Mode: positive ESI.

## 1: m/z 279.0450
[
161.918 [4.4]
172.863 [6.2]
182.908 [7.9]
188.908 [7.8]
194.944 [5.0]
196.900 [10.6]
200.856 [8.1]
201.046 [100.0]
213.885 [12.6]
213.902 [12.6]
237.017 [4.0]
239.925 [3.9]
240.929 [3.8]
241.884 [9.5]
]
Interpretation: Likely inorganic or metal-containing ion. Estimated probability 0.65. Eluted at 8.7 min.

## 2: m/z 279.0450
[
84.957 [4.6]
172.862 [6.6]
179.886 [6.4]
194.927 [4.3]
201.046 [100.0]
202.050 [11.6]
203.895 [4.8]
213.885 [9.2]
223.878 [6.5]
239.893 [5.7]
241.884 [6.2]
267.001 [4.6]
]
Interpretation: Ranked ion formulas (unconfirmed): C12H11N2O4S+ 0.12. Eluted at 8.7 min.

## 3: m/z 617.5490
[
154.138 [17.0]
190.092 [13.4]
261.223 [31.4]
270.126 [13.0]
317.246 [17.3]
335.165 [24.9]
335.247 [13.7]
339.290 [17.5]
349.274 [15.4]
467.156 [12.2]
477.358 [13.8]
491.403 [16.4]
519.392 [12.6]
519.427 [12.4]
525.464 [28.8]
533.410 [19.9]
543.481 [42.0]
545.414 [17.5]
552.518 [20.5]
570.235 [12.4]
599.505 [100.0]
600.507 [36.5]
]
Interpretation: Unknown. Eluted at 8.6 min.

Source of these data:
Organism or sample type: Lecanicillium psalliotae
Instrument: Xevo TQ MS
Study design: Pure cultures of the hyperparasitic fungus Lecanicillium psalliotae were grown on different solid substrates (oats, brown rice, white rice, coffee) to compare their metabolite profiles. Runs include blanks and a pooled QC.
Sample metadata: medium: oats; strain: H35
Dataset: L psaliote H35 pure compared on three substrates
